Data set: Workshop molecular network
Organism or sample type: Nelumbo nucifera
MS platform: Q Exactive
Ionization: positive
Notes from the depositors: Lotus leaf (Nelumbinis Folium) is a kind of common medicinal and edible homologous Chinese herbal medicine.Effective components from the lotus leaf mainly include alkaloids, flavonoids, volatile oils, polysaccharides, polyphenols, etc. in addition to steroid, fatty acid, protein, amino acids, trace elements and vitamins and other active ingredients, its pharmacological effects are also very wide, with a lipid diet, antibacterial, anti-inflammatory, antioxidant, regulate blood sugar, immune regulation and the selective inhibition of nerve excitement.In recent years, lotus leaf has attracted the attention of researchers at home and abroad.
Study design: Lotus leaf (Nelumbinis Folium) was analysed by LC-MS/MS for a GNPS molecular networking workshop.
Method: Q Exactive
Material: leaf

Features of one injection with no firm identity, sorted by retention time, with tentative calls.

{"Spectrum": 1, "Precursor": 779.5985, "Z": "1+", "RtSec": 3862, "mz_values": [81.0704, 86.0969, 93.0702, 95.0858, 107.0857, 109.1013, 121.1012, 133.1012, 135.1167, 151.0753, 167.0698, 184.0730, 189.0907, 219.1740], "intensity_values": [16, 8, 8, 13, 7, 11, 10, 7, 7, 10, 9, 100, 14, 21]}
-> Small ions: 135.1167 C10H15+, 133.1012 C10H13+, 121.1012 C9H13+, 109.1013 C8H13+, 107.0857 C8H11+, 95.0858 C7H11+, 93.0702 C7H9+, 86.0969 C5H12N+, 81.0704 C6H9+. No confident formula. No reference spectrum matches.

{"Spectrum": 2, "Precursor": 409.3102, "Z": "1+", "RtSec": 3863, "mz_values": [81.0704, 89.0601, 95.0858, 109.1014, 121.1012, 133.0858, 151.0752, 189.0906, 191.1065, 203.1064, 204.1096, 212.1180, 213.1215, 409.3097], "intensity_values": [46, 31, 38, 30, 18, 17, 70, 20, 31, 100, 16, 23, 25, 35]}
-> Small ions: 133.0858 C6H13O3+, 121.1012 C9H13+, 109.1014 C8H13+, 95.0858 C7H11+, 89.0601 C4H9O2+, 81.0704 C6H9+. No confident formula. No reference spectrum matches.

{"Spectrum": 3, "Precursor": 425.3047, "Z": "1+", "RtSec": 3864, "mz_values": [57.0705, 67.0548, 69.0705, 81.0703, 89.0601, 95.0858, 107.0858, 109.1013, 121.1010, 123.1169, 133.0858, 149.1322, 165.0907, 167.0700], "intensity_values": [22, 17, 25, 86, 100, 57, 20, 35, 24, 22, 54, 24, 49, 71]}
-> C28H41O3+; most likely C28H40O3 as [M+H]+. No structure assigned. Likely class: Prenol lipids.
Candidates for C28H40O3 [M+H]+, with the chance of each: COC1=CC(=O)C(C)=C(CC=C(C)CCC=C(C)CCC=C(C)CCC=C(C)C)C1=O: 0.45 | COC1=CC(=O)C(CC=C(C)CCC=C(C)CCC=C(C)CCC=C(C)C)=C(C)C1=O (in silico): 0.03 | other: 0.52
Fragment ions: 57.0705: C4H9+ | 67.0548: C5H7+ | 69.0705: C5H9+ | 81.0703: C6H9+ | 95.0858: C7H11+ | 107.0858: C8H11+ | 109.1013: C8H13+ | 121.1010: C9H13+ | 123.1169: C9H15+ | 149.1322: C11H17+ | 165.0907: C10H13O2+ | 167.0700: C9H11O3+

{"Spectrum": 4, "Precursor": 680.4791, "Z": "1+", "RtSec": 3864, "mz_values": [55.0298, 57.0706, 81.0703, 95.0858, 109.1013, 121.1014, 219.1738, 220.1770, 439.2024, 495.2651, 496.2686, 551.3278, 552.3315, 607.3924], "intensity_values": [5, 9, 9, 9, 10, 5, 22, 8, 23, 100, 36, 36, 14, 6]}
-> Tentatively Tris(2,4-di-tert-butylphenyl)phosphate, CC(C)(C)c1ccc(OP(=O)(Oc2ccc(C(C)(C)C)cc2C(C)(C)C)Oc2ccc(C(C)(C)C)cc2C(C)(C)C)c(C(C)(C)C)c1 or a related isomer (C42H63O4P, [M+NH4]+).
Candidates for C42H63O4P [M+NH4]+, with the chance of each: Tris(2,4-di-tert-butylphenyl)phosphate, CC(C)(C)c1ccc(OP(=O)(Oc2ccc(C(C)(C)C)cc2C(C)(C)C)Oc2ccc(C(C)(C)C)cc2C(C)(C)C)c(C(C)(C)C)c1: 0.13 | tris(3,5-ditert-butylphenyl) phosphate, CC(C)(C)c1cc(OP(=O)(Oc2cc(C(C)(C)C)cc(C(C)(C)C)c2)Oc2cc(C(C)(C)C)cc(C(C)(C)C)c2)cc(C(C)(C)C)c1: 0.03 | other: 0.84
Fragment ions: 57.0706: C4H9+ | 81.0703: C6H9+ | 95.0858: C7H11+ | 109.1013: C8H13+ | 121.1014: C9H13+ | 219.1738: C15H23O+ | 495.2651: C30H40O4P+ | 551.3278: C34H48O4P+ | 607.3924: C38H56O4P+

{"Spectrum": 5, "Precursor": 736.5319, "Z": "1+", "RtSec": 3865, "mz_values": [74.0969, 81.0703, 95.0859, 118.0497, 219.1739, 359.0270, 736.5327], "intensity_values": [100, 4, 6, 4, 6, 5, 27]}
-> Small ions: 95.0859 C7H11+, 74.0969 C4H12N+. No confident formula. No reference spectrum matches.

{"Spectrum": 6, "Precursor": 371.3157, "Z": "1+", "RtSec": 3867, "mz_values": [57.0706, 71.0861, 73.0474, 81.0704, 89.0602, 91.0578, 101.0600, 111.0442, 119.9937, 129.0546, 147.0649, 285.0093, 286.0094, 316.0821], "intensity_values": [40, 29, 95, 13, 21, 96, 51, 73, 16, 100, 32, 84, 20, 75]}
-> [M+H]+ of C22H42O4; probably Di(2-ethylhexyl) adipate, CCCCC(CC)COC(=O)CCCCC(=O)OCC(CC)CCCC or a near isomer. Much of the strong signal is not assigned to this ion.

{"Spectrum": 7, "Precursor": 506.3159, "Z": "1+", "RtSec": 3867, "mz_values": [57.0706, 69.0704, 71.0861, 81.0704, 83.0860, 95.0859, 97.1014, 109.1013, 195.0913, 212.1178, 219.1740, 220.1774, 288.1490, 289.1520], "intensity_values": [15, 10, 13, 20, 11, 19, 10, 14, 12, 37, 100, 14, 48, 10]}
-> Small ions: 109.1013 C8H13+, 97.1014 C7H13+, 95.0859 C7H11+, 83.0860 C6H11+, 81.0704 C6H9+, 69.0704 C5H9+. No confident formula. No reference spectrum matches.

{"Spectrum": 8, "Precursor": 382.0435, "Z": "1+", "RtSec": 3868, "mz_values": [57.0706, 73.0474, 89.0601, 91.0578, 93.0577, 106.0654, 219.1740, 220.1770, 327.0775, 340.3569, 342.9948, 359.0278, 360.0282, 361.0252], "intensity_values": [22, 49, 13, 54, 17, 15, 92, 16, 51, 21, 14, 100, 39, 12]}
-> Small ions: 106.0654 C7H8N+, 89.0601 C4H9O2+. No confident formula. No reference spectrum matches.

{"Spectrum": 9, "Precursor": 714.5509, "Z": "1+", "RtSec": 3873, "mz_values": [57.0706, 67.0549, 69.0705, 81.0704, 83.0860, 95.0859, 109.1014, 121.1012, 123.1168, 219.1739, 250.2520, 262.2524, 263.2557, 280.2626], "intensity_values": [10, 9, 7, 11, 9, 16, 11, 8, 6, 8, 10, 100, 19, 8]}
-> A weak lead: HexCer 34:2;O3, C40H75NO9, [M+H]+.
Fragment ions: 57.0706: C4H9+ | 67.0549: C5H7+ | 69.0705: C5H9+ | 81.0704: C6H9+ | 83.0860: C6H11+ | 95.0859: C7H11+ | 109.1014: C8H13+ | 121.1012: C9H13+ | 123.1168: C9H15+ | 219.1739: C15H23O+ | 262.2524: C18H32N+

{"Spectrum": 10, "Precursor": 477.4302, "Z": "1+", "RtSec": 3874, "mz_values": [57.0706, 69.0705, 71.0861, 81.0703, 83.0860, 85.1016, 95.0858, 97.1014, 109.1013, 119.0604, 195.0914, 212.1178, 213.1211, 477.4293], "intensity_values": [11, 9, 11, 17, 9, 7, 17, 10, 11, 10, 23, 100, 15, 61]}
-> Small ions: 119.0604 C7H7N2+, 109.1013 C8H13+, 97.1014 C7H13+, 95.0858 C7H11+, 85.1016 C6H13+, 83.0860 C6H11+, 81.0703 C6H9+, 71.0861 C5H11+. No confident formula. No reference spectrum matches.

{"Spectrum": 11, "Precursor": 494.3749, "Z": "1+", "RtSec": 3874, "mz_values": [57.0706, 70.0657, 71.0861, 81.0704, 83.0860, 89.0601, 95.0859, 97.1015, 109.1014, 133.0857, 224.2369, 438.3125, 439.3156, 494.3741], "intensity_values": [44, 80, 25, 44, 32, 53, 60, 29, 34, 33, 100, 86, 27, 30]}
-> Losses from the precursor: C4H8 to 438.3125. Small ions: 133.0857 C6H13O3+, 109.1014 C8H13+, 97.1015 C7H13+, 95.0859 C7H11+, 89.0601 C4H9O2+, 83.0860 C6H11+, 81.0704 C6H9+, 71.0861 C5H11+. No confident formula. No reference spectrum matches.

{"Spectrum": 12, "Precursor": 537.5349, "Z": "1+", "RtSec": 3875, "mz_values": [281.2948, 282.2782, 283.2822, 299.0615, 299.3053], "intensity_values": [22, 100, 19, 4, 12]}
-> Composition C34H69N2O2+; not identified further.

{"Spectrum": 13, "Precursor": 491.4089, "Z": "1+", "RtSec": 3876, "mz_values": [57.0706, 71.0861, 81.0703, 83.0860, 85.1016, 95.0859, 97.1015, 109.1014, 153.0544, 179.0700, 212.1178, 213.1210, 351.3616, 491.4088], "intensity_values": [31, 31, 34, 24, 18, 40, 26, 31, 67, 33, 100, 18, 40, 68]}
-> Small ions: 153.0544 C8H9O3+, 109.1014 C8H13+, 97.1015 C7H13+, 95.0859 C7H11+, 85.1016 C6H13+, 83.0860 C6H11+, 81.0703 C6H9+. No confident formula. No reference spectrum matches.

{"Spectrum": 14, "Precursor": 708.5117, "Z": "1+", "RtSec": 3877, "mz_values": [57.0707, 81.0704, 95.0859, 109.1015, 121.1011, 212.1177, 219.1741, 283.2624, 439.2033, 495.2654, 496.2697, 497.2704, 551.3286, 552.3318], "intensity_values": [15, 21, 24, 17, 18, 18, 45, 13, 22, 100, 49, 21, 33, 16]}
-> Small ions: 121.1011 C9H13+, 109.1015 C8H13+, 95.0859 C7H11+, 81.0704 C6H9+. No confident formula. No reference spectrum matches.

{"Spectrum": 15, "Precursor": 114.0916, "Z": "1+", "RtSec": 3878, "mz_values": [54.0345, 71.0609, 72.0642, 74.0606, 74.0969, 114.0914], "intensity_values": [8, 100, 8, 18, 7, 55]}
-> C6H12NO+; most likely C6H11NO as [M+H]+. No structure assigned. Much of the strong signal is not assigned to this ion.

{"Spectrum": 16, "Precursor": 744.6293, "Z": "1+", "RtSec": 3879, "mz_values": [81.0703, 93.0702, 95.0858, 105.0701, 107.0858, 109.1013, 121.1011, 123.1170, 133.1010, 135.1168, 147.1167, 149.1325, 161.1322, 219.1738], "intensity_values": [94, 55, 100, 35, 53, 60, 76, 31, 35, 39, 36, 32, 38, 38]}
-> Small ions: 161.1322 C12H17+, 149.1325 C11H17+, 147.1167 C11H15+, 135.1168 C10H15+, 133.1010 C10H13+, 123.1170 C9H15+, 121.1011 C9H13+, 109.1013 C8H13+, 107.0858 C8H11+, 105.0701 C8H9+, 95.0858 C7H11+, 93.0702 C7H9+, 81.0703 C6H9+. No confident formula. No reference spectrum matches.

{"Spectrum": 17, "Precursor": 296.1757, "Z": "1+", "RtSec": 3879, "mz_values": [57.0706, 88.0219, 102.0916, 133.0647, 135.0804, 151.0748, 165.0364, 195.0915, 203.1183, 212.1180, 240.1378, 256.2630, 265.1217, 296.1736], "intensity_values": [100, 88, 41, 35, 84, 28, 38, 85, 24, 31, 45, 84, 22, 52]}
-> C18H22N3O+; most likely C18H21N3O as [M+H]+. No structure assigned.
Candidates for C18H21N3O [M+H]+, with the chance of each: CC(C)(C)C(=O)NC(=Nc1ccccc1)Nc1ccccc1 (in silico): 0.16 | other: 0.84
Fragment ions: 57.0706: C4H9+ | 102.0916: C5H12NO+ | 133.0647: C9H9O+ | 135.0804: C9H11O+ | 151.0748: C7H9N3O+• | 195.0915: C13H11N2+ | 203.1183: C12H15N2O+ | 212.1180: C13H14N3+ | 240.1378: C16H18NO+ | 296.1736: C18H22N3O+ precursor

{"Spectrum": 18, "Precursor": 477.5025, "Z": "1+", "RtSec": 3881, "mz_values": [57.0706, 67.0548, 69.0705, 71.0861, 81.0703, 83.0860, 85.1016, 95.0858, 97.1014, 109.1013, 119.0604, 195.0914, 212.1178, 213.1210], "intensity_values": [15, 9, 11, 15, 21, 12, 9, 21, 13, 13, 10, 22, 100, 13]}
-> Small ions: 119.0604 C7H7N2+, 109.1013 C8H13+, 97.1014 C7H13+, 95.0858 C7H11+, 85.1016 C6H13+, 83.0860 C6H11+, 81.0703 C6H9+, 71.0861 C5H11+. No confident formula. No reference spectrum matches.

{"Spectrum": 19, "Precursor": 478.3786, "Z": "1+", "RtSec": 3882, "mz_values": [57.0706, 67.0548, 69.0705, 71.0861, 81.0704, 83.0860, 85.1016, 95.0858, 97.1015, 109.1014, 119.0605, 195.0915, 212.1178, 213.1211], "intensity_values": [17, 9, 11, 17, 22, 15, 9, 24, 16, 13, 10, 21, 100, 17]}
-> C31H48N3O+; most likely C31H47N3O as [M+H]+. No structure assigned. Likely class: Benzene and substituted derivatives.
Candidates for C31H47N3O [M+H]+, with the chance of each: CCCCCCCCCCCCCCCCCC(=O)NC(=Nc1ccccc1)Nc1ccccc1 (in silico): 0.20 | other: 0.80
Fragment ions: 57.0706: C4H9+ | 67.0548: C5H7+ | 69.0705: C5H9+ | 71.0861: C5H11+ | 81.0704: C6H9+ | 83.0860: C6H11+ | 85.1016: C6H13+ | 95.0858: C7H11+ | 97.1015: C7H13+ | 109.1014: C8H13+ | 119.0605: C7H7N2+ | 195.0915: C13H11N2+ | 212.1178: C13H14N3+

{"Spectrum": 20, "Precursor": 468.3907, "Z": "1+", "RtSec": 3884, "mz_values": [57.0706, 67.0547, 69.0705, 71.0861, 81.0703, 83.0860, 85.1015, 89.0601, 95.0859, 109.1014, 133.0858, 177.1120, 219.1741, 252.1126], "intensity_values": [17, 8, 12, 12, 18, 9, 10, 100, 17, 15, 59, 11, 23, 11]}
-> C24H54NO7+; most likely C24H50O7 as [M+NH4]+. No structure assigned.
Candidates for C24H50O7 [M+NH4]+, with the chance of each: Hexaethylene glycol monododecyl ether, CCCCCCCCCCCCOCCOCCOCCOCCOCCOCCO: 0.31 | other: 0.69
Fragment ions: 57.0706: C4H9+ | 67.0547: C5H7+ | 69.0705: C5H9+ | 71.0861: C5H11+ | 81.0703: C6H9+ | 83.0860: C6H11+ | 85.1015: C6H13+ | 95.0859: C7H11+ | 109.1014: C8H13+ | 219.1741: C15H23O+

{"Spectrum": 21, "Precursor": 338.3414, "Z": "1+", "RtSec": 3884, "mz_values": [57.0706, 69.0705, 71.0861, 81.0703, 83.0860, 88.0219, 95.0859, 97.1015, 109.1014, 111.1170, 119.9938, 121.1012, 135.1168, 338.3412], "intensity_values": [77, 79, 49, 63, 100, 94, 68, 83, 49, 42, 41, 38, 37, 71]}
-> Likely the lipid FA 22:1 amide (C22H43NO, [M+H]+).
Fragment ions: 57.0706: C4H9+ | 69.0705: C5H9+ | 71.0861: C5H11+ | 81.0703: C6H9+ | 83.0860: C6H11+ | 95.0859: C7H11+ | 97.1015: C7H13+ | 109.1014: C8H13+ | 111.1170: C8H15+ | 121.1012: C9H13+ | 135.1168: C10H15+ | 338.3412: C22H44NO+ precursor

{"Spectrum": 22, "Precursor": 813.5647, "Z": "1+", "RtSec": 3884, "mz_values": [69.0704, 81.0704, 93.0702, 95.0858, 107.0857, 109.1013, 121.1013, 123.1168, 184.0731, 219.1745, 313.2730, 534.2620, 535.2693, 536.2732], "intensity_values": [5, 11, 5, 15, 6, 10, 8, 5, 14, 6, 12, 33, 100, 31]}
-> Small ions: 121.1013 C9H13+, 109.1013 C8H13+, 107.0857 C8H11+, 95.0858 C7H11+, 93.0702 C7H9+, 81.0704 C6H9+. No confident formula. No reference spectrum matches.

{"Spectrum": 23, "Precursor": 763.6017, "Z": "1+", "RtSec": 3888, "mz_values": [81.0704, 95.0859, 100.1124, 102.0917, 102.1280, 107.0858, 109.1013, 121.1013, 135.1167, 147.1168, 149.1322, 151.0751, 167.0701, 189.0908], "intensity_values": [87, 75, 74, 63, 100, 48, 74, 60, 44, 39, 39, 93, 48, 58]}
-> Small ions: 149.1322 C11H17+, 147.1168 C11H15+, 135.1167 C10H15+, 121.1013 C9H13+, 109.1013 C8H13+, 107.0858 C8H11+, 102.1280 C6H16N+, 102.0917 C5H12NO+, 100.1124 C6H14N+, 95.0859 C7H11+, 81.0704 C6H9+. No confident formula. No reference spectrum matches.

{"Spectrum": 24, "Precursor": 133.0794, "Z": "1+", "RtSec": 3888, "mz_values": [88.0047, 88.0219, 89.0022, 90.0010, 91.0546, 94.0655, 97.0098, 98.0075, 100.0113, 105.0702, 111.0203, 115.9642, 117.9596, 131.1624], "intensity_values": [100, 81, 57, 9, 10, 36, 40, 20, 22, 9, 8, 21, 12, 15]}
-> Best ion formula, uncertain: C5H13N2S+. The call may need more than this one scan. Much of the strong signal is not assigned to this ion.

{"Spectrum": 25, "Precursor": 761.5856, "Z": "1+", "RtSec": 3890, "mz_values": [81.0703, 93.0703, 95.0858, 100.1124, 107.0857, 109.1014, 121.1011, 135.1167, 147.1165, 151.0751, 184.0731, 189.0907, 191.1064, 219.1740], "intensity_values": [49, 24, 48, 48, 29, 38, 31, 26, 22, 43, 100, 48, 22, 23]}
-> Small ions: 135.1167 C10H15+, 121.1011 C9H13+, 109.1014 C8H13+, 107.0857 C8H11+, 100.1124 C6H14N+, 95.0858 C7H11+, 93.0703 C7H9+, 81.0703 C6H9+. No confident formula. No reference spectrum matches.

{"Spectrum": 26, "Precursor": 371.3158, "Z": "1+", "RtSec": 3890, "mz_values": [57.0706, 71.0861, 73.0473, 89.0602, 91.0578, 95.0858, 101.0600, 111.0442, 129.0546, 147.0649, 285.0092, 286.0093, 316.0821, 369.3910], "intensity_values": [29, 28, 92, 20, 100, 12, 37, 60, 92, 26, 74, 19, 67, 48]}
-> Composition C22H43O4+; not identified further. Much of the strong signal is not assigned to this ion.

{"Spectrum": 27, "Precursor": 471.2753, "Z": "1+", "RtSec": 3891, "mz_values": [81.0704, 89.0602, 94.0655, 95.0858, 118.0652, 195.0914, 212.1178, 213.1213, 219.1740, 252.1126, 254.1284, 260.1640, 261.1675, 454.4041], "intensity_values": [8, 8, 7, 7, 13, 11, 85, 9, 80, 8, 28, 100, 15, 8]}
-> Best ion formula, uncertain: C29H40KN2O+. Another ion of the same compound would help confirm this.

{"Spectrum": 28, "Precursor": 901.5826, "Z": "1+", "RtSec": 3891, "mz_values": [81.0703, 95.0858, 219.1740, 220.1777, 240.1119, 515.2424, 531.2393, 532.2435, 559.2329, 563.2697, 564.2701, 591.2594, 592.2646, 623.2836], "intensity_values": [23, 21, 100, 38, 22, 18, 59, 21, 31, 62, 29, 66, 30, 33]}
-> Small ions: 95.0858 C7H11+, 81.0703 C6H9+. No confident formula. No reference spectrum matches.

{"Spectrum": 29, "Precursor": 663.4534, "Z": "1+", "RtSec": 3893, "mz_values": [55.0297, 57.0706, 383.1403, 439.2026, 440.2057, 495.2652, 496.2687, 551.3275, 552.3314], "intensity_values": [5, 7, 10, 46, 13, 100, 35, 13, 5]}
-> Likely Tris(2,4-di-tert-butylphenyl)phosphate, CC(C)(C)c1ccc(OP(=O)(Oc2ccc(C(C)(C)C)cc2C(C)(C)C)Oc2ccc(C(C)(C)C)cc2C(C)(C)C)c(C(C)(C)C)c1 (C42H63O4P, [M+H]+). Likely class: Organic phosphoric acids and derivatives.
Candidates for C42H63O4P [M+H]+, with the chance of each: Tris(2,4-di-tert-butylphenyl)phosphate, CC(C)(C)c1ccc(OP(=O)(Oc2ccc(C(C)(C)C)cc2C(C)(C)C)Oc2ccc(C(C)(C)C)cc2C(C)(C)C)c(C(C)(C)C)c1: 0.82 | other: 0.18
Fragment ions: 57.0706: C4H9+ from *C(C)(C)C | 383.1403: C22H24O4P+ | 439.2026: C26H32O4P+ | 495.2652: C30H40O4P+ | 551.3275: C34H48O4P+
